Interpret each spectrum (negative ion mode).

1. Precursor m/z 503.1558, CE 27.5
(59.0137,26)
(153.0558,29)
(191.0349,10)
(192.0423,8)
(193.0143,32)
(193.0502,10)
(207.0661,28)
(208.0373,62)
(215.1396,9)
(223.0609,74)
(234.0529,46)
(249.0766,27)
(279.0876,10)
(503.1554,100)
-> Tentative composition C25H27O11-.
Fragment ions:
59.0137: C2H3O2-
153.0558: C8H9O3-
191.0349: C10H7O4-
192.0423: C10H8O4-•
193.0143: C9H5O5-
193.0502: C10H9O4-
207.0661: C11H11O4-
208.0373: C10H8O5-•
223.0609: C11H11O5-
234.0529: C12H10O5-•
249.0766: C13H13O5-
279.0876: C14H15O6-
503.1554: C25H27O11- (precursor)

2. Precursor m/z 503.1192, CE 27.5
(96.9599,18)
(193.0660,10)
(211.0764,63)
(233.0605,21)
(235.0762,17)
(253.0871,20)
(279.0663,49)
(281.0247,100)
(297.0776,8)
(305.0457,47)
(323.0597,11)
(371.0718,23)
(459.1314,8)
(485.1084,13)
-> Likely formula C24H24O12 ([M-H]-, ion C24H23O12-).
Fragment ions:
193.0660: C14H9O-
211.0764: C14H11O2-
233.0605: C16H9O2-
235.0762: C16H11O2-
253.0871: C16H13O3-
279.0663: C17H11O4-
297.0776: C17H13O5-
459.1314: C23H23O10-
485.1084: C24H21O11-

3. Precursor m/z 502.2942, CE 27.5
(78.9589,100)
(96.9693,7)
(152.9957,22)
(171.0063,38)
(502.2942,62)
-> Tentative formulas, best first: C25H45NO7P- 0.85. The first would be C25H46NO7P as [M-H]-. Assuming C25H45NO7P-: fragments: 171.0063 C3H8O6P-, 152.9957 C3H6O5P-, 96.9693 H2O4P-, 78.9589 O3P-.

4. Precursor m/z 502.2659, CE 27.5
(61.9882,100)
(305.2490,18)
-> Tentative composition C24H40NO10-.
Fragment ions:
305.2490: C20H33O2-

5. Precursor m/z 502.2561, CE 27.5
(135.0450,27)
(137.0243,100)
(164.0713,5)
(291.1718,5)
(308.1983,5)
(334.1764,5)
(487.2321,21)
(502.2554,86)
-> Tentative formulas, best first: C26H36N3O7- 0.43.

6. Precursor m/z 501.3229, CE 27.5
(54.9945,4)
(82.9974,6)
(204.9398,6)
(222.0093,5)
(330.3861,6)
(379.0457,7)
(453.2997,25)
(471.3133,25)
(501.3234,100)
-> Tentative composition C30H45O6-.

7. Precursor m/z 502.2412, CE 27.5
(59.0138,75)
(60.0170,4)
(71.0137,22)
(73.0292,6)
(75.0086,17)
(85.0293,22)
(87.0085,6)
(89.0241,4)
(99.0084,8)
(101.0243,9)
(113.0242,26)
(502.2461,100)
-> Fragments with one fitting formula: 113.0242 C5H5O3-, 101.0243 C4H5O3-, 99.0084 C4H3O3-, 87.0085 C3H3O3-, 85.0293 C4H5O2-, 75.0086 C2H3O3-, 73.0292 C3H5O2-, 71.0137 C3H3O2-, 59.0138 C2H3O2-.

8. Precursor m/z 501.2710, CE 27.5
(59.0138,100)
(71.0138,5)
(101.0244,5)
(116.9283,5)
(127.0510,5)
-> Fragments with one fitting formula: 127.0510 C5H7N2O2-, 59.0138 C2H3O2-.

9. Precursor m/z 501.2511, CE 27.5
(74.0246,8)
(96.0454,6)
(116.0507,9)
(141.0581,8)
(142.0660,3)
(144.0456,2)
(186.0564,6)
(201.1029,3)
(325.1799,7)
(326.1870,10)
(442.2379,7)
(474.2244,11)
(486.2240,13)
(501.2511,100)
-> Likely formula C29H34N4O4 ([M-H]-, ion C29H33N4O4-).
Fragment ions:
74.0246: C2H4NO2-
96.0454: C5H6NO-
116.0507: C8H6N-
141.0581: C10H7N-•
142.0660: C10H8N-
144.0456: C9H6NO-
186.0564: C11H8NO2-
201.1029: C12H13N2O-
325.1799: C19H23N3O2-•
326.1870: C19H24N3O2-
442.2379: C27H30N4O2-•
501.2511: C29H33N4O4- (precursor)

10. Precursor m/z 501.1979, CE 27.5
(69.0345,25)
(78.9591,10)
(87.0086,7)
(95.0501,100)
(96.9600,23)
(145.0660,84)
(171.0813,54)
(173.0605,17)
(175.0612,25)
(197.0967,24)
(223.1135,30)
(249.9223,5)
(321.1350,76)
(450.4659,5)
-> Tentative composition C23H33O12-.
Fragment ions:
69.0345: C4H5O-
87.0086: C3H3O3-
95.0501: C6H7O-
145.0660: C10H9O-
171.0813: C12H11O-
173.0605: C11H9O2-
175.0612: C7H11O5-
197.0967: C14H13O-
223.1135: C16H15O-
321.1350: C17H21O6-

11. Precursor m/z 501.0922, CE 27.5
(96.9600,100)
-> Reads as inorganic or metal-containing ion.

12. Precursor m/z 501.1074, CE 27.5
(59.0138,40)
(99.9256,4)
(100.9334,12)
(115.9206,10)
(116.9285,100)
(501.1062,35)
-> Reads as inorganic or metal-containing ion.

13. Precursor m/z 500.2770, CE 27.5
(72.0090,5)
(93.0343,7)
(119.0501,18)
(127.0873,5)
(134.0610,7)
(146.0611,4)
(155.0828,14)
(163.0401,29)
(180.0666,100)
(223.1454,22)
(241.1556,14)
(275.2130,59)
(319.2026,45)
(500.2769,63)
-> Tentative composition C27H38N3O6-. Class: Carboxylic acids and derivatives.
Fragment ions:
72.0090: C2H2NO2-
93.0343: C6H5O-
119.0501: C8H7O-
127.0873: C6H11N2O-
134.0610: C8H8NO-
146.0611: C9H8NO-
155.0828: C7H11N2O2-
163.0401: C9H7O3-
180.0666: C9H10NO3-
223.1454: C12H19N2O2-
241.1556: C12H21N2O3-
275.2130: C17H27N2O-
319.2026: C18H27N2O3-
500.2769: C27H38N3O6- (precursor)

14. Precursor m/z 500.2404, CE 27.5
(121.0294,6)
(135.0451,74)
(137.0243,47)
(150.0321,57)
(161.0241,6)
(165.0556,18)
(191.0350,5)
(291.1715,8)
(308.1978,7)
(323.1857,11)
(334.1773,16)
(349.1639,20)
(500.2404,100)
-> Tentative formulas, best first: C26H34N3O7- 0.54. The first would be C26H35N3O7 as [M-H]-. Assuming C26H34N3O7-: fragment formulas: 334.1773 C17H24N3O4-, 308.1978 C16H26N3O3-, 291.1715 C16H23N2O3-, 191.0350 C10H7O4-, 165.0556 C9H9O3-, 161.0241 C9H5O3-, 137.0243 C7H5O3-, 135.0451 C8H7O2-, 121.0294 C7H5O2-.

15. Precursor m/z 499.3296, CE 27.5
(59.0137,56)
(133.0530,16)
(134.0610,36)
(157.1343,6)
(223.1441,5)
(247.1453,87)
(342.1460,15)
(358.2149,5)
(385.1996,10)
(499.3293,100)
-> Tentatively Adouetine X, CCC(C)C1N=C(O)C(NC(=O)C(CC(C)C)N(C)C)C(C(C)C)Oc2ccc(cc2)C=CN=C1O or a related isomer (C28H44N4O4, [M-H]-). Class: Carboxylic acids and derivatives.
Structure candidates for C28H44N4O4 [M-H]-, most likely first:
8% Adouetine X, CCC(C)C1N=C(O)C(NC(=O)C(CC(C)C)N(C)C)C(C(C)C)Oc2ccc(cc2)C=CN=C1O
6% franganine, CC(C)CC1NC(=O)C(NC(=O)C(CC(C)C)N(C)C)C(C(C)C)Oc2ccc(cc2)C=CNC1=O
86% not listed
Fragment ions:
59.0137: C2H3O2-
133.0530: C6H5N4-
134.0610: C8H8NO-
157.1343: C8H17N2O-
247.1453: C14H19N2O2-
342.1460: C18H20N3O4-
358.2149: C20H28N3O3-
499.3293: C28H43N4O4- (precursor)

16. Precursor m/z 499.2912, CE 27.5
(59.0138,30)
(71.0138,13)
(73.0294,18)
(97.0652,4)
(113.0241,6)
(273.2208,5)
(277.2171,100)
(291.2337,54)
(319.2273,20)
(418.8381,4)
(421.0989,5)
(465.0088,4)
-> Tentative composition C26H43O9-.
Fragment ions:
59.0138: C2H3O2-
71.0138: C3H3O2-
73.0294: C3H5O2-
97.0652: C6H9O-
113.0241: C5H5O3-
277.2171: C18H29O2-
291.2337: C19H31O2-

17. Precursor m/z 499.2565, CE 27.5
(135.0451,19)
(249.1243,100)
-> Tentative composition C26H35N4O6-.
Fragment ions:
135.0451: C8H7O2-
249.1243: C13H17N2O3-

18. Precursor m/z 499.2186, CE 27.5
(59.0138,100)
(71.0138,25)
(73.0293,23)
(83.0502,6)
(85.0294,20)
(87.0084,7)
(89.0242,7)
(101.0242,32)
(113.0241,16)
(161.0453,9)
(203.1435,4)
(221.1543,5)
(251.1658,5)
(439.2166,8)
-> Tentative composition C24H35O11-.
Fragment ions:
59.0138: C2H3O2-
71.0138: C3H3O2-
73.0293: C3H5O2-
83.0502: C5H7O-
85.0294: C4H5O2-
87.0084: C3H3O3-
89.0242: C3H5O3-
101.0242: C4H5O3-
113.0241: C5H5O3-
161.0453: C6H9O5-
221.1543: C14H21O2-
251.1658: C15H23O3-

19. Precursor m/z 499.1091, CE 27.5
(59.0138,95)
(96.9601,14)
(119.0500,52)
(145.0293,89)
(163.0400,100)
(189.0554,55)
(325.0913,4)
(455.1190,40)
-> Likely formula C21H24O14 ([M-H]-, ion C21H23O14-).
Fragment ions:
59.0138: C2H3O2-
119.0500: C8H7O-
145.0293: C9H5O2-
163.0400: C9H7O3-
189.0554: C11H9O3-
455.1190: C20H23O12-

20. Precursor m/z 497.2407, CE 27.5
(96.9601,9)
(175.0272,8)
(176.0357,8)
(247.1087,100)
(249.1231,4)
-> Tentative composition C26H33N4O6-.
Fragment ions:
176.0357: C9H6NO3-
247.1087: C13H15N2O3-

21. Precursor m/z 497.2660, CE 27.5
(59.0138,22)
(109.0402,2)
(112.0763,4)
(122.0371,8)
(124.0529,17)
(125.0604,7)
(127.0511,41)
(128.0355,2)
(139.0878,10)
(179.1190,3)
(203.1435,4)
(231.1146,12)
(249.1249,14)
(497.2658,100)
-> Tentative composition C28H37N2O6-.
Fragment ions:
59.0138: C2H3O2-
109.0402: C5H5N2O-
112.0763: C6H10NO-
122.0371: C7H6O2-•
124.0529: C7H8O2-•
125.0604: C7H9O2-
127.0511: C5H7N2O2-
128.0355: C5H6NO3-
139.0878: C7H11N2O-
179.1190: C10H15N2O-
231.1146: C13H15N2O2-
249.1249: C13H17N2O3-
497.2658: C28H37N2O6- (precursor)

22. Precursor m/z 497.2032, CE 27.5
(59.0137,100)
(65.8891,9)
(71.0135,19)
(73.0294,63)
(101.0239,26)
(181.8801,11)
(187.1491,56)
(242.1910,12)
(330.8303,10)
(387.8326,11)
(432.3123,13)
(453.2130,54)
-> Likely formula C24H34O11 ([M-H]-, ion C24H33O11-).
Fragment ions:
59.0137: C2H3O2-
71.0135: C3H3O2-
73.0294: C3H5O2-
101.0239: C4H5O3-
187.1491: C14H19-
453.2130: C23H33O9-

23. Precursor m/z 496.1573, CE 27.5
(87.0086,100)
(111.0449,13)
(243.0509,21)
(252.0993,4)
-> Fragments with one fitting formula: 111.0449 C6H7O2-, 87.0086 C3H3O3-.

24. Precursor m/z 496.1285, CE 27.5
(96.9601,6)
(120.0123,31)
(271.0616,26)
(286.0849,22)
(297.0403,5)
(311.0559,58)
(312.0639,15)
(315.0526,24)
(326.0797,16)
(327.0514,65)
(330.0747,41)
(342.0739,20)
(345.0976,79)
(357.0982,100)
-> Tentative formulas, best first: C22H26NO10S- 0.89. The first would be C22H27NO10S as [M-H]-. Assuming C22H26NO10S-: fragments: 357.0982 C19H17O7-, 345.0976 C18H17O7-, 327.0514 C17H11O7-, 315.0526 C16H11O7-, 311.0559 C17H11O6-, 297.0403 C16H9O6-, 271.0616 C15H11O5-, 120.0123 C3H6NO2S-, 96.9601 HO4S-.

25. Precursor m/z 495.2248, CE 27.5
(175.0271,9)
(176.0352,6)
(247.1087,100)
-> Tentative composition C26H31N4O6-.
Fragment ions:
176.0352: C9H6NO3-
247.1087: C13H15N2O3-

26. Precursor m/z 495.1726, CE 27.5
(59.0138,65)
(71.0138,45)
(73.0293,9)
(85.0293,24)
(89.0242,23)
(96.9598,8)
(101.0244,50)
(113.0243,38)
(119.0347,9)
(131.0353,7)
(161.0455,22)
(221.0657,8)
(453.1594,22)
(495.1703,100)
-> Likely formula C20H32O14 ([M-H]-, ion C20H31O14-).
Fragment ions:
59.0138: C2H3O2-
71.0138: C3H3O2-
73.0293: C3H5O2-
85.0293: C4H5O2-
89.0242: C3H5O3-
101.0244: C4H5O3-
113.0243: C5H5O3-
119.0347: C4H7O4-
131.0353: C5H7O4-
161.0455: C6H9O5-
495.1703: C20H31O14- (precursor)

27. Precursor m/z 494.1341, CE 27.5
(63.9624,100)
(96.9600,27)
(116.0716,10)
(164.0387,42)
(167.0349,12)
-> Tentative formulas, best first: C19H28NO12S- 0.33. Fragments with one fitting formula: 116.0716 C5H10NO2-.

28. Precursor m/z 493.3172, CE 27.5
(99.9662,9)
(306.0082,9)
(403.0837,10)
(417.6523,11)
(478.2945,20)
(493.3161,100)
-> Tentative composition C28H45O7-.

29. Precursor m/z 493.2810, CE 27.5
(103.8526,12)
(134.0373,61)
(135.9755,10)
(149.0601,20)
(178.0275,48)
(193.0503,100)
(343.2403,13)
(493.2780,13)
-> Tentative composition C27H41O8-.
Structure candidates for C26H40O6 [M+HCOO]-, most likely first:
30% 16-feruloyloxypalmitic acid, COc1cc(C=CC(=O)OCCCCCCCCCCCCCCCC(=O)O)ccc1O
70% not listed
Fragment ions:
134.0373: C8H6O2-•
178.0275: C9H6O4-•
193.0503: C10H9O4-
493.2780: C27H41O8- (precursor)

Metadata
Study organism: Selaginella moellendorffii
MS platform: Q Exactive
Study: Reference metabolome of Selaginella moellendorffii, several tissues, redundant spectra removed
